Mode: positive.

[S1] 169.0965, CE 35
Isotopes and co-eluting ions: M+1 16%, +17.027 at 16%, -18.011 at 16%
70.0648 | 89 (C4H8N+); 98.0596 | 100 (C5H8NO+); 131.8684 | 27
Result: C8H13N2O2+; most likely C8H12N2O2 as [M+H]+. No structure assigned. (p = 0.79). Elutes at 4.5 min.

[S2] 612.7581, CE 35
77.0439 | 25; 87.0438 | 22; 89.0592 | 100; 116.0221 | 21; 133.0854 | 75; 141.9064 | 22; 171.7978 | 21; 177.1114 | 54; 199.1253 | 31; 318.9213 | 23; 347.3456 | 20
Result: No confident formula. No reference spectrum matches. The spectrum may be mixed. Elutes at 5.3 min.

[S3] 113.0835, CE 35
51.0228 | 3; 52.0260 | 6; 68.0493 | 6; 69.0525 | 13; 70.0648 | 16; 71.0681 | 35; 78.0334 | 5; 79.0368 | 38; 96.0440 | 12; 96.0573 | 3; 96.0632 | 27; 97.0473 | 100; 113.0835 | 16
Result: No confident formula. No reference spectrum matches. The spectrum may be mixed. Elutes at 4.8 min.

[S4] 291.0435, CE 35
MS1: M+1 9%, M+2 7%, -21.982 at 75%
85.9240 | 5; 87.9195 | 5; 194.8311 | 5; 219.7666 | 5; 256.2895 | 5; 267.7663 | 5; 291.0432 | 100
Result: Likely inorganic or metal-containing ion. (p = 0.65). Elutes at 5.6 min.

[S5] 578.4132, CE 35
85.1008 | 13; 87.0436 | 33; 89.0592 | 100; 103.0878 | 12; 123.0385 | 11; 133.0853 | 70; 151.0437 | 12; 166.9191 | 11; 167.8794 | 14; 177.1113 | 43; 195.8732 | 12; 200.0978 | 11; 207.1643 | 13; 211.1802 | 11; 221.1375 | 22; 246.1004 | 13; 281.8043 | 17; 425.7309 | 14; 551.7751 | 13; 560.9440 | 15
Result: No confident formula. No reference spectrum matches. The spectrum may be mixed. Elutes at 6.0 min.

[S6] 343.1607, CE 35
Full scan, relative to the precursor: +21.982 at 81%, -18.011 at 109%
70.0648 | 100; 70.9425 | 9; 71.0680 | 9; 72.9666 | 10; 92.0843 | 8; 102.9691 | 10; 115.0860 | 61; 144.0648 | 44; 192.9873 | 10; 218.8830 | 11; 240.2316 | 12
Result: No confident formula. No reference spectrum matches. Elutes at 5.5 min.

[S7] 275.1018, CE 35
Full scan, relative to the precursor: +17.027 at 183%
84.0440 | 32 (C4H6NO+); 91.0538 | 12 (C7H7+); 107.0486 | 24 (C7H7O+); 124.1633 | 12; 136.0752 | 100 (C8H10NO+); 247.1076 | 12 (C13H15N2O3+); 262.0507 | 12
Result: Ion formula probably C14H15N2O4+. (p = 0.81). Elutes at 4.2 min.

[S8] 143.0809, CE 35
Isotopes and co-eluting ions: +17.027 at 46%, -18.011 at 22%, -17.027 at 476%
55.0540 | 57 (C4H7+); 56.0492 | 16 (C3H6N+); 57.0696 | 28 (C4H9+); 73.0854 | 8; 79.0573 | 7; 82.0648 | 50 (C5H8N+); 84.0441 | 10 (C4H6NO+); 98.0596 | 19 (C5H8NO+); 100.0752 | 100 (C5H10NO+); 143.0810 | 11 (C6H11N2O2+ precursor)
Result: C6H11N2O2+; most likely C6H10N2O2 as [M+H]+. No structure assigned. (p = 0.76). Elutes at 4.5 min.

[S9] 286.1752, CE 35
59.9651 | 12; 70.0648 | 100 (C4H8N+); 72.0805 | 15 (C4H10N+); 86.0961 | 21 (C5H12N+); 119.0996 | 13; 169.1331 | 34 (C9H17N2O+); 189.1218 | 18 (C8H17N2O3+); 197.1273 | 19 (C10H17N2O2+); 212.9430 | 15
Result: [M+H]+ of C13H23N3O4; a weak lead is Pro-Val-Ala, CC(NC(=O)C(NC(=O)C1CCCN1)C(C)C)C(=O)O or something close to it. (p = 0.66). Elutes at 4.5 min.
Structure candidates for C13H23N3O4 [M+H]+, most likely first: Pro-Val-Ala, CC(NC(=O)C(NC(=O)C1CCCN1)C(C)C)C(=O)O, p=0.66; not listed, p=0.34

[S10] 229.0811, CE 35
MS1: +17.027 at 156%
54.0436 | 10; 58.9732 | 11; 77.9276 | 10; 82.0646 | 13 (C5H8N+); 88.0516 | 11; 94.9249 | 9; 120.9452 | 11; 137.8662 | 15; 144.0650 | 100 (C6H10NO3+)
Result: Ion formula probably C9H13N2O5+. (p = 0.52). Elutes at 4.2 min.

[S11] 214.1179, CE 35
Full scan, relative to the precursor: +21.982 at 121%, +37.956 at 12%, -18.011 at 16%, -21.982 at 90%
70.0648 | 100 (C4H8N+); 75.1042 | 8; 104.0627 | 8; 111.8815 | 8; 115.0860 | 42 (C5H11N2O+); 168.9494 | 8; 171.0045 | 9
Result: Ion formula probably C9H16N3O3+. (p = 0.88). Elutes at 4.4 min.
Structure candidates for C9H15N3O3 [M+H]+, most likely first: 1-(2-acetamidoacetyl)pyrrolidine-2-carboxamide, CC(=O)NCC(=O)N1CCCC1C(N)=O, p=0.14; not listed, p=0.86

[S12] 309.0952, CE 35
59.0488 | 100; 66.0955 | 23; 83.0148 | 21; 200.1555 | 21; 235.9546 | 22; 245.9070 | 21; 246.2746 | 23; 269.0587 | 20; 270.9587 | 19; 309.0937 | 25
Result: The ion is C11H18KN4O4+. This ion alone may not settle the call. Some main peaks are unassigned, so the spectrum may be mixed. Elutes at 4.8 min.

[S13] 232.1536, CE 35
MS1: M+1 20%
53.9901 | 6; 79.9992 | 5; 85.0280 | 100 (C4H5O2+); 86.8820 | 6; 102.0010 | 5; 164.1456 | 5; 173.0798 | 11 (C8H13O4+); 174.1269 | 9; 232.1533 | 17 (C11H22NO4+ precursor)
Result: Ion formula probably C11H22NO4+. (p = 0.88). Elutes at 4.2 min.

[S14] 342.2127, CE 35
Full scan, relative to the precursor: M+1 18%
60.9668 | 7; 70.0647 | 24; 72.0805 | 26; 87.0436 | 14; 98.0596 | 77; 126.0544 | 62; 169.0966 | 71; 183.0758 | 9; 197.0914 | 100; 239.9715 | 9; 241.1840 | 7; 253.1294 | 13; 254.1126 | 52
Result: No confident formula. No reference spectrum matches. Elutes at 4.5 min.

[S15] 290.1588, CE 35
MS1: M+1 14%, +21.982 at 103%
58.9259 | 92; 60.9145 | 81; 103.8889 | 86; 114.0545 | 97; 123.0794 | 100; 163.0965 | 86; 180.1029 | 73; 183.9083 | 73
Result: Ion formula probably C13H24NO6+. Elutes at 3.9 min.

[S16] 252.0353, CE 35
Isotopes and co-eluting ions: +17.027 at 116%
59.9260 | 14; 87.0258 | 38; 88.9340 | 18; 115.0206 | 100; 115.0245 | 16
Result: Formula candidates: C8H14NO4S2+ (score 0.09, explains 58%). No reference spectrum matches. Elutes at 5.6 min.

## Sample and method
Species: Homo sapiens
Instrument: Obitrap ID-X Tribrid
Run details: time: 834 days post-mortem; decomposition stage: Skeletonised; material: tibial bone; clinical group: deceased body donor; method: HILIC, positive ESI, metabolomics
Study: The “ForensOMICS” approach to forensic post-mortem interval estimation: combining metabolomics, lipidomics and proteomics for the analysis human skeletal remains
